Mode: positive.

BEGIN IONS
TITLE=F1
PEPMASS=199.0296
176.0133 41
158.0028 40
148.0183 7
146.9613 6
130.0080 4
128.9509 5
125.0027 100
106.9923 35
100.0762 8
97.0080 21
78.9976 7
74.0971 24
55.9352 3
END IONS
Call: No formula scored well. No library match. Retention time: 323 s.

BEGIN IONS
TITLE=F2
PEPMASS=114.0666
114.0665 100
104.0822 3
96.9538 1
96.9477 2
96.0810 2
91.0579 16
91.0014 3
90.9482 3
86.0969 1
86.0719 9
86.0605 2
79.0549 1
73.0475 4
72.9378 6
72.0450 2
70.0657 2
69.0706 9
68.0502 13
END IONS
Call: Ion formula probably C4H8N3O+. This scan alone may not settle the call. Retention time: 320 s.

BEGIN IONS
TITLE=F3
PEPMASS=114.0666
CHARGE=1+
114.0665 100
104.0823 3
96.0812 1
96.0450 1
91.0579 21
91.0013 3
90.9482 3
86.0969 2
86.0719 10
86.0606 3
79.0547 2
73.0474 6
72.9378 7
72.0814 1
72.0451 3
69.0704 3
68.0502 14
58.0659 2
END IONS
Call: Ion formula probably C4H8N3O+. May be an in-source fragment. Retention time: 326 s.

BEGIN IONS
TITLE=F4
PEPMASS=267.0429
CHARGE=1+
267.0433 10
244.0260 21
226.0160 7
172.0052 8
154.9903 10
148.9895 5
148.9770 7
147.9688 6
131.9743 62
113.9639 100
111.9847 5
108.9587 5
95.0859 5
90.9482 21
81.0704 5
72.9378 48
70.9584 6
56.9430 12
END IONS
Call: Reads as inorganic or metal-containing ion. Retention time: 328 s.

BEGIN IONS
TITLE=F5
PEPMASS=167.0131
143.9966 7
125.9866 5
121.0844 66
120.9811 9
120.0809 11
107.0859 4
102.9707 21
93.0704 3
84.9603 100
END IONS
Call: Reads as inorganic or metal-containing ion. This scan alone may not settle the call. Retention time: 324 s.

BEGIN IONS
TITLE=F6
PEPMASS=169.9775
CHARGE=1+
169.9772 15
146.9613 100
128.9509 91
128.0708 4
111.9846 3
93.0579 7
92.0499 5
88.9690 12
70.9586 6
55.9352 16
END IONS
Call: Reads as inorganic or metal-containing ion. Retention time: 324 s.

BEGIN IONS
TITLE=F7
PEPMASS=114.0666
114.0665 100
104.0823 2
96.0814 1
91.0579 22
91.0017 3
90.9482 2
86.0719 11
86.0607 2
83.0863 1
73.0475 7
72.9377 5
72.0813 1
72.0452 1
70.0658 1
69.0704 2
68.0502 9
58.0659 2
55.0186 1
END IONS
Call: Ion formula probably C4H8N3O+. The call may need more than this one scan. Retention time: 335 s.

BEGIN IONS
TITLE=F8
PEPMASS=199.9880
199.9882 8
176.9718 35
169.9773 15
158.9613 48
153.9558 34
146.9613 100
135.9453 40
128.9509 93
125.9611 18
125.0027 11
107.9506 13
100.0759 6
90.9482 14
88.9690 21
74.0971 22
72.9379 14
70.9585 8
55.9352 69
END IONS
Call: Reads as inorganic or metal-containing ion. Retention time: 332 s.

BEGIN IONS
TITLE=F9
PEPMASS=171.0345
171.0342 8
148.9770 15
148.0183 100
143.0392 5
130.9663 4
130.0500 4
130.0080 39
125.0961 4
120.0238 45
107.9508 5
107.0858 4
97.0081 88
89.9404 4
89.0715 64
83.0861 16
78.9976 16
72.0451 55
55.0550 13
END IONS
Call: No formula scored well. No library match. Retention time: 341 s.

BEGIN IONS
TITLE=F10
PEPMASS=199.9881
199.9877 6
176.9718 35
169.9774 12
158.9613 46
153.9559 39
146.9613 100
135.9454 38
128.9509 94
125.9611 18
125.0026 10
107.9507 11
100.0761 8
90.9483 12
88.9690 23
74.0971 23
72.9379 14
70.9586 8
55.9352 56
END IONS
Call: Reads as inorganic or metal-containing ion. Retention time: 326 s.

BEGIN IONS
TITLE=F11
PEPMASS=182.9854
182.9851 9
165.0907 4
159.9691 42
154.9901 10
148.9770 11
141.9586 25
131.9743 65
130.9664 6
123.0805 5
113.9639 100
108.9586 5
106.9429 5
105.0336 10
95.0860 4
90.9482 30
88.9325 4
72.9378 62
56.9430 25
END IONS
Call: Reads as inorganic or metal-containing ion. This scan alone may not settle the call. Retention time: 322 s.

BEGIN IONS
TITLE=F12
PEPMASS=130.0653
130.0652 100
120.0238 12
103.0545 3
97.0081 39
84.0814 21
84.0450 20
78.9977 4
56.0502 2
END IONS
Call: Composition C9H8N+; not identified further. May be an in-source fragment. Retention time: 336 s.

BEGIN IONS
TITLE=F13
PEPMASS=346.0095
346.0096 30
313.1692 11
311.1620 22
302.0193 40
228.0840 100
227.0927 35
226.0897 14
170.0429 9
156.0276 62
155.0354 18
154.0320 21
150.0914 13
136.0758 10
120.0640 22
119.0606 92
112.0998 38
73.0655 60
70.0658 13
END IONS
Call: Reads as iron adduct ion (FeC10H14N2O8+). This scan alone may not settle the call. Retention time: 324 s.

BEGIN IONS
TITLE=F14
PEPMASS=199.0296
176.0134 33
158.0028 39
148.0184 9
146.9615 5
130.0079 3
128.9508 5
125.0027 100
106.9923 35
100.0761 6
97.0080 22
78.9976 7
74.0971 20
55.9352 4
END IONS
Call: No formula scored well. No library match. Retention time: 337 s.

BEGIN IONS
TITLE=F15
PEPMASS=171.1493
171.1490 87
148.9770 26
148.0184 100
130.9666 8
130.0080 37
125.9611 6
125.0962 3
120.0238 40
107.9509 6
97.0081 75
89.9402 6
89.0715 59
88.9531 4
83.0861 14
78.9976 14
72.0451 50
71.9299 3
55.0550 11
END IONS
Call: Ion C9H19N2O+, likely [M+H]+ of C9H18N2O; structure open. Much of the strong signal is not assigned to this ion. Retention time: 338 s.

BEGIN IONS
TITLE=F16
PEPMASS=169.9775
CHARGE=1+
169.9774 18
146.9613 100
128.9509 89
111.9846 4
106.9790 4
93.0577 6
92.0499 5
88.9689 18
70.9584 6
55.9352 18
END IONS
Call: Reads as inorganic or metal-containing ion. Retention time: 332 s.

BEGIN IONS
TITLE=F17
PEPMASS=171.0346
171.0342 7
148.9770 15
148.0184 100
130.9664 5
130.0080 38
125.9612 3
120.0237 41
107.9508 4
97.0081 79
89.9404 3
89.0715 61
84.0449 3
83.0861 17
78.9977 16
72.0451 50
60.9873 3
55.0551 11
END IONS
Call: No formula scored well. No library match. Retention time: 335 s.

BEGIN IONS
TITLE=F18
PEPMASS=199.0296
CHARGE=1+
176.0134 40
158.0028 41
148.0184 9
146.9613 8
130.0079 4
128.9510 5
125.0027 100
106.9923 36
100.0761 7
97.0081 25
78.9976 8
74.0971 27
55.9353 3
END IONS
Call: No formula scored well. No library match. Retention time: 331 s.

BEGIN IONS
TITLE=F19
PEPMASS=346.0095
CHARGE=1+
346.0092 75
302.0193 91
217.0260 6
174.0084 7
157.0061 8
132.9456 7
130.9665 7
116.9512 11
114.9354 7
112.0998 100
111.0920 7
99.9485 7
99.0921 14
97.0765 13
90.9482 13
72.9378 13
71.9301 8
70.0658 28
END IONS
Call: Reads as iron adduct ion (FeC10H14N2O8+). Retention time: 335 s.

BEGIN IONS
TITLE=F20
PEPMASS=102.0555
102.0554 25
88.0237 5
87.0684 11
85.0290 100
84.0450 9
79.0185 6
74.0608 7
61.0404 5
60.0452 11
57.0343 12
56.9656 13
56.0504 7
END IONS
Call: Ion C4H8NO2+, likely [M+H]+ of C4H7NO2; structure open. Retention time: 335 s.
Candidates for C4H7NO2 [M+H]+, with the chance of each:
  Acetoacetamide, CC(=O)CC(N)=O 0.27
  something else 0.73
Peaks:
  m/z 102.0554 precursor
  m/z 85.0290 C4H5O2+ loss of NH3
  m/z 84.0450 C4H6NO+ loss of H2O
  m/z 74.0608 C3H8NO+ loss of CO
  m/z 60.0452 C2H6NO+ loss of C2H2O
  m/z 57.0343 C3H5O+ loss of CH3NO
  m/z 56.0504 C3H6N+ loss of CH2O2

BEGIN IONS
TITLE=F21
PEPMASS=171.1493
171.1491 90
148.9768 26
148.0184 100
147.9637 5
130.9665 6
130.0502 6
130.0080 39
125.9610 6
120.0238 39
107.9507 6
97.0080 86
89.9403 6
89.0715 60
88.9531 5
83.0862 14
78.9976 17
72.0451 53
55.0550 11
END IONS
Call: Ion C9H19N2O+, likely [M+H]+ of C9H18N2O; structure open. Much of the strong signal is not assigned to this ion. Retention time: 319 s.

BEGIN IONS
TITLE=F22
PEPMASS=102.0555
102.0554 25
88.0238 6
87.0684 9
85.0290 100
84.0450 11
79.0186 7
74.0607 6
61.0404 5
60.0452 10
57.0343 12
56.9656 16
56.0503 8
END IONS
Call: Ion C4H8NO2+, likely [M+H]+ of C4H7NO2; structure open. Retention time: 322 s.
Candidates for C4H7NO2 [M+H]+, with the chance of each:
  Acetoacetamide, CC(=O)CC(N)=O 0.27
  something else 0.73
Peaks:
  m/z 102.0554 precursor
  m/z 85.0290 C4H5O2+ loss of NH3
  m/z 84.0450 C4H6NO+ loss of H2O
  m/z 74.0607 C3H8NO+ loss of CO
  m/z 60.0452 C2H6NO+ loss of C2H2O
  m/z 57.0343 C3H5O+ loss of CH3NO
  m/z 56.0503 C3H6N+ loss of CH2O2

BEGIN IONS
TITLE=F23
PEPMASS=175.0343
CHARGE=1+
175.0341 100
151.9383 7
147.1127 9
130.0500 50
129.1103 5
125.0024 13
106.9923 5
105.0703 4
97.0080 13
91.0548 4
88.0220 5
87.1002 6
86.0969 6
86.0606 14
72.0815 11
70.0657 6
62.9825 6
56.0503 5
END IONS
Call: No formula scored well. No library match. Retention time: 319 s.

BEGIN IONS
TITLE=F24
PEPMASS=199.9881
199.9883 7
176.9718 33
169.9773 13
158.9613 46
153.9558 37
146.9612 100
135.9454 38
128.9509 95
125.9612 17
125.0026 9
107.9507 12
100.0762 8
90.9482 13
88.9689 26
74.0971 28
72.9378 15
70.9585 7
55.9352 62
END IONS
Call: Reads as inorganic or metal-containing ion. Retention time: 320 s.

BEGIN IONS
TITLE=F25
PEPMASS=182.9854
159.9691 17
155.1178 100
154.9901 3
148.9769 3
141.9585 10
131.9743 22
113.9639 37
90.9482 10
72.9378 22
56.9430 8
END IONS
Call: Reads as inorganic or metal-containing ion. Retention time: 328 s.

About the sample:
Source: Homo sapiens
Study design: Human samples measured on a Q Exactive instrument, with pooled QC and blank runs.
Method: Q Exactive
Title: data grenoble-08-06-2020-blabla
